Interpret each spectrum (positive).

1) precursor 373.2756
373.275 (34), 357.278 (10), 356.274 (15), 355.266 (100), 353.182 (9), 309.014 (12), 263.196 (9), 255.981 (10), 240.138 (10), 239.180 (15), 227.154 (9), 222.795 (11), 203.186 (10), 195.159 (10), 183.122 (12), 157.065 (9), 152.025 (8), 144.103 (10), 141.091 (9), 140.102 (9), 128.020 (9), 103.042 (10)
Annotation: Ion formula probably C24H37O3+. RT = 6.6 min

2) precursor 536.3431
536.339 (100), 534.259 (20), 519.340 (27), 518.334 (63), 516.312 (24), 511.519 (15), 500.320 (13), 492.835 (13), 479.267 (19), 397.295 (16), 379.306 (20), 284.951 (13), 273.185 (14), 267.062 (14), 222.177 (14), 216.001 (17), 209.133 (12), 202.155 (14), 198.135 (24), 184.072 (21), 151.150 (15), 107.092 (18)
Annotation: Precursor loses H2O to 518.334. RT = 6.3 min

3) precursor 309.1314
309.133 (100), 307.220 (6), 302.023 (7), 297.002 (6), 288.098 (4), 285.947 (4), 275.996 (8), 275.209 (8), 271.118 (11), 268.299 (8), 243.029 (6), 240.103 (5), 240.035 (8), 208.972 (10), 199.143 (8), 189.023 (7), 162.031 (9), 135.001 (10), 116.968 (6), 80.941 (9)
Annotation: Ion formula probably C14H22NaO6+. This ion alone may not settle the call. RT = 6.4 min

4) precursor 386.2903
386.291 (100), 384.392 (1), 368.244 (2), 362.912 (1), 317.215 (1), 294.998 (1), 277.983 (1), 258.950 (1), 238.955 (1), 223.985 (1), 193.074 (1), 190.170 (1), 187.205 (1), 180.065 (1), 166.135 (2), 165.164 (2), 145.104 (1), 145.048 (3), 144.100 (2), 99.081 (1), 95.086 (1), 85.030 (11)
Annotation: Ion formula probably C21H40NO5+. This spectrum alone may not be enough to confirm it. RT = 6.6 min

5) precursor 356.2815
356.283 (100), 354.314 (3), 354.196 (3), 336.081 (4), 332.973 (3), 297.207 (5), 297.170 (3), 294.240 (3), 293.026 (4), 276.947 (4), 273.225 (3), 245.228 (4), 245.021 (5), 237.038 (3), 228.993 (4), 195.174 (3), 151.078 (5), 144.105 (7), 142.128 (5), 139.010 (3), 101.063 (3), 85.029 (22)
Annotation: Fragments with one fitting formula: 85.029 C4H5O2+. RT = 6.9 min

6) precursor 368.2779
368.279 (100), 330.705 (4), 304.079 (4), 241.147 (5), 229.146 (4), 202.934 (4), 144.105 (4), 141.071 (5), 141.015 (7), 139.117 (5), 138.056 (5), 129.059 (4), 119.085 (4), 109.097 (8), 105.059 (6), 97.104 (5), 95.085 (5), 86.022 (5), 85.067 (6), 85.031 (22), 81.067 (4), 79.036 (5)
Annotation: Fragments with one fitting formula: 141.071 C11H9+, 138.056 C7H8NO2+. RT = 6.9 min

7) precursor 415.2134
415.209 (41, C24H31O6+ precursor), 377.019 (10), 356.255 (5), 341.198 (20), 340.197 (5), 324.939 (6), 282.140 (5), 267.125 (12), 219.148 (6), 193.038 (6), 157.011 (6), 147.067 (10), 135.079 (24), 130.089 (6), 121.066 (7, C8H9O+), 120.088 (14), 119.086 (100, C9H11+), 119.056 (7), 117.083 (5), 116.074 (6), 107.093 (7), 101.062 (5)
Annotation: Ion formula probably C24H31O6+. Estimated probability 0.52. RT = 7.0 min

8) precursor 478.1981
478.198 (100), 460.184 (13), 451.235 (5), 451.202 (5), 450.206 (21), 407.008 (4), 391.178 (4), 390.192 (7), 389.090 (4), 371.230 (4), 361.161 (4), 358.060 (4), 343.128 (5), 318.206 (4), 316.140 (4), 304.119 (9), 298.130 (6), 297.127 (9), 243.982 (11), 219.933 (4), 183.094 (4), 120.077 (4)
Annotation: Ion formula probably C26H28N3O6+. RT = 6.8 min

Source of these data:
Organism: Mus musculus
Acquired on: Bruker impact HD (Q-TOF)
Preparation in this study: Tissue and biofluid extracts analysed by LC-MS/MS on a Bruker impact HD Q-TOF.
Sample: treatment: saline (vehicle control); material: placenta; time: embryonic day 17.5
Study: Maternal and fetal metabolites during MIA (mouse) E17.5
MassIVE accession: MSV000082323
